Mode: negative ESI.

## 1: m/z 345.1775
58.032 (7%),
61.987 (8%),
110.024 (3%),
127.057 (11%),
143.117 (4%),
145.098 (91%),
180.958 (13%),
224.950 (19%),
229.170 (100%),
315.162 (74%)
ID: C14H25N4O6-; most likely C14H26N4O6 as [M-H]-. No structure assigned. Likely class: Polypeptides. This scan alone may not settle the call. Observed at 398 s. CE 30.
Peak assignments: m/z 145.098 C6H13N2O2-
Structure candidates for C14H26N4O6 [M-H]-, most likely first: CC(=O)NC(C)C(=O)NC(CO)C(=O)NC(CCCCN)C(=O)O (in silico), p=13%; something else, p=87%

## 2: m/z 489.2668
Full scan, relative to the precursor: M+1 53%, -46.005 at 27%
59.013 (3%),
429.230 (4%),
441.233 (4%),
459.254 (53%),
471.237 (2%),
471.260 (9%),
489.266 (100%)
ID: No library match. No formula scored well. Precursor loses H2O to 471.260. Fragments with one fitting formula: 59.013 C2H3O2-. Observed at 398 s. CE 30.

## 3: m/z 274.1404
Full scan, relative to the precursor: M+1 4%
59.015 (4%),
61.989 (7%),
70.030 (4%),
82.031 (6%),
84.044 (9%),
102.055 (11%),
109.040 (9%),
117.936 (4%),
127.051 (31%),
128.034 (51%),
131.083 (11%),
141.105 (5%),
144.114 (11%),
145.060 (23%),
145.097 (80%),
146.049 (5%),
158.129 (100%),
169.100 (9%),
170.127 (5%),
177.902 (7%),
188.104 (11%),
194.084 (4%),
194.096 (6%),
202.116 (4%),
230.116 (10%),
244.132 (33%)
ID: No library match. No formula scored well. Precursor loses C5H7NO3 to 145.097. Fragments with one fitting formula: 145.097 C6H13N2O2-, 102.055 C4H8NO2-, 82.031 C4H4NO-. Observed at 398 s. CE 30.

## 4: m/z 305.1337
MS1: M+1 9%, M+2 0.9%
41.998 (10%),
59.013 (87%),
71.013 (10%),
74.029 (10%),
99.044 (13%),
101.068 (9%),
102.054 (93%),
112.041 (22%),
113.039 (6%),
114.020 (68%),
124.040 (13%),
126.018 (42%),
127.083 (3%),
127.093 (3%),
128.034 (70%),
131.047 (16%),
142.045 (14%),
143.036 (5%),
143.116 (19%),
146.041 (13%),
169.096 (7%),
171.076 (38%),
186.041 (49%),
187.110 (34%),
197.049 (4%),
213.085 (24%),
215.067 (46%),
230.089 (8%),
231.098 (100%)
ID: Ion formula probably C12H21N2O7-. Another ion of the same compound would help confirm this. Observed at 399 s. CE 30.
Peak assignments: m/z 41.998 CNO-; m/z 59.013 C2H3O2-; m/z 71.013 C3H3O2-; m/z 99.044 C5H7O2-; m/z 112.041 C5H6NO2-; m/z 113.039 C9H5-; m/z 114.020 C4H4NO3-; m/z 124.040 C6H6NO2-; m/z 128.034 C5H6NO3-; m/z 131.047 C4H7N2O3-; m/z 143.036 C6H7O4-; m/z 171.076 C7H11N2O3-; m/z 186.041 C7H8NO5-; m/z 187.110 C8H15N2O3-; m/z 215.067 C8H11N2O5- loss of C4H10O2; m/z 231.098 C9H15N2O5- loss of C3H6O2

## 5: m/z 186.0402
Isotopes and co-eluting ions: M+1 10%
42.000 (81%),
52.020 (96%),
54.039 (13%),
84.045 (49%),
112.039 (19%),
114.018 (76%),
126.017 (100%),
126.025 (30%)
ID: Ion formula probably C7H8NO5-. Observed at 399 s. CE 30.
Peak assignments: m/z 42.000 CNO-; m/z 52.020 C3H2N-; m/z 84.045 C4H6NO-; m/z 112.039 C5H6NO2- loss of C2H2O3

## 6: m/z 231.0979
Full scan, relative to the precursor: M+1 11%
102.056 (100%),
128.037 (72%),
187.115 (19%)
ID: Ion formula probably C9H15N2O5-. Likely class: Carboxylic acids and derivatives. Observed at 400 s. CE 30.
Peak assignments: m/z 102.056 C4H8NO2-

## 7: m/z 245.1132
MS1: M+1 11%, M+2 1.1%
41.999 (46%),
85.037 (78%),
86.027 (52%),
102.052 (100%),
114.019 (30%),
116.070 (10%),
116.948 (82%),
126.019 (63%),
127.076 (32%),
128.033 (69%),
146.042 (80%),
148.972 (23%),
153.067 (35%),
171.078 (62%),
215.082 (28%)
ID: Ion formula probably C10H17N2O5-. Observed at 400 s. CE 30.

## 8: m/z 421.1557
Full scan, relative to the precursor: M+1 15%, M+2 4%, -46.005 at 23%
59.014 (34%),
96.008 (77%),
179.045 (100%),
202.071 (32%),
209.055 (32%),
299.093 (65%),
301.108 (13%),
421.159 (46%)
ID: Ion formula probably C15H25N4O10-. Observed at 400 s. CE 30.
Peak assignments: m/z 59.014 C2H3O2-; m/z 96.008 C4H2NO2-; m/z 179.045 C8H7N2O3-; m/z 202.071 C8H12NO5-; m/z 421.159 precursor

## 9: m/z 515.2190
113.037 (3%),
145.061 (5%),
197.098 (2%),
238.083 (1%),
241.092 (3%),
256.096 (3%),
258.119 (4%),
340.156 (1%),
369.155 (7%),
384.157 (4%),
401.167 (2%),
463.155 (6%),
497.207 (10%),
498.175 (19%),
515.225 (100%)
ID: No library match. No formula scored well. Precursor loses H2O to 497.207. Fragments with one fitting formula: 145.061 C5H9N2O3-. Observed at 401 s. CE 30.

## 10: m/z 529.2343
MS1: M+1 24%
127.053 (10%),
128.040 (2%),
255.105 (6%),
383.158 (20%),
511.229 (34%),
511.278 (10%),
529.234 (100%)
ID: Ion formula probably C20H33N8O9-. This scan alone may not settle the call. Observed at 401 s. CE 30.
Peak assignments: m/z 511.229 C20H31N8O8- loss of H2O; m/z 529.234 precursor

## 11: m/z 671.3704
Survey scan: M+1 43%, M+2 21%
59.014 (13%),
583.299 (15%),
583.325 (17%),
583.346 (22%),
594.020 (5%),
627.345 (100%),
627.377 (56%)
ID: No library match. Formula candidates: C38H56O8P-, score 0.38. Fragments with one fitting formula: 59.014 C2H3O2-. Observed at 401 s. CE 30.

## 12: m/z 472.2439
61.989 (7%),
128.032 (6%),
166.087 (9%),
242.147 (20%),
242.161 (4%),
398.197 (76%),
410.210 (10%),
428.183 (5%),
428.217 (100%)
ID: C20H34N5O8-; most likely C20H35N5O8 as [M-H]-. No structure assigned. Observed at 404 s. CE 30.
Peak assignments: m/z 166.087 C9H12NO2-; m/z 242.147 C6H20N5O5-; m/z 398.197 C18H28N3O7- loss of C2H6N2O; m/z 428.217 C18H30N5O7- loss of C2H4O
Structure candidates for C20H35N5O8 [M-H]-, most likely first: CC(=O)NC(CO)C(=O)NC(C(=O)N1CCCC1C(=O)NC(CCCCN)C(=O)O)C(C)O (in silico), p=13%; something else, p=87%

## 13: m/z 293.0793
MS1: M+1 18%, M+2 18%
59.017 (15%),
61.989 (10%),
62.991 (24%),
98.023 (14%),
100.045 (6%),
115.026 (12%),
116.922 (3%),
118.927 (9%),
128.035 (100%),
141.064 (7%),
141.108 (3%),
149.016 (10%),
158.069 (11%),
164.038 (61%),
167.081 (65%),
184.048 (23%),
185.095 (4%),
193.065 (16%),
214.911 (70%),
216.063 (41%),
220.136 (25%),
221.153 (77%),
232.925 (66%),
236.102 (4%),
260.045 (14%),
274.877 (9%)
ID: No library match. No formula scored well. Precursor loses C5H7NO3 to 164.038. Fragments with one fitting formula: 128.035 C5H6NO3-. Observed at 405 s. CE 30.

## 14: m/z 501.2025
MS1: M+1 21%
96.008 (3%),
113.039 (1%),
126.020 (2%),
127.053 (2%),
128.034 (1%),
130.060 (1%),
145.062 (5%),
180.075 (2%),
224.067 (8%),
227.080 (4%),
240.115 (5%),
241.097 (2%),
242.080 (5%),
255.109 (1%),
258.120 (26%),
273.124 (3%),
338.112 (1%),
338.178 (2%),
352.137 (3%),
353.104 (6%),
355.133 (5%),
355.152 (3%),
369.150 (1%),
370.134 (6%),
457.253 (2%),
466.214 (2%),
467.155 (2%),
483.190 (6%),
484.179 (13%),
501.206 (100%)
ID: [M-H]- of C18H30N8O9; a weak lead is NC(=O)CCC(NC(=O)C(CCC(N)=O)NC(=O)C(CC(N)=O)NC(=O)C(N)CC(N)=O)C(=O)O or something close to it. Likely class: Polypeptides. Observed at 405 s. CE 30.
Peak assignments: m/z 126.020 C5H4NO3-; m/z 145.062 C5H9N2O3-; m/z 224.067 C9H10N3O4-; m/z 240.115 C14H14N3O-; m/z 338.112 C13H16N5O6-; m/z 338.178 C10H24N7O6-; m/z 353.104 C9H17N6O9-; m/z 355.133 C8H19N8O8-; m/z 484.179 C18H26N7O9- loss of NH3; m/z 501.206 precursor
Structure candidates for C18H30N8O9 [M-H]-, most likely first: NC(=O)CCC(NC(=O)C(CCC(N)=O)NC(=O)C(CC(N)=O)NC(=O)C(N)CC(N)=O)C(=O)O, p=37%; something else, p=63%

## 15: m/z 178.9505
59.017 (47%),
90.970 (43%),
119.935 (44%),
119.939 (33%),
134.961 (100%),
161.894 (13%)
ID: Likely inorganic or metal-containing ion. Observed at 409 s. CE 30.

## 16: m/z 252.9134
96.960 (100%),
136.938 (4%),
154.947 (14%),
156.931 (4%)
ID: Likely inorganic or metal-containing ion. Observed at 409 s. CE 30.

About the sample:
Mass spectrometer: ABI Sciex 6600 TripleTOF
Preparation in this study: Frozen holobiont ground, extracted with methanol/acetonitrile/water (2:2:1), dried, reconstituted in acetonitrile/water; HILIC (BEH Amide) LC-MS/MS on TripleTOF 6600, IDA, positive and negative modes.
Run type: pooled QC
Method: HILIC, negative mode
Sample metadata: material: Holobiont; sample source: holobiont; chromatography: HILIC; ACQUITY UPLC BEH Amide (100 x 2.1mm,1.7um)
Data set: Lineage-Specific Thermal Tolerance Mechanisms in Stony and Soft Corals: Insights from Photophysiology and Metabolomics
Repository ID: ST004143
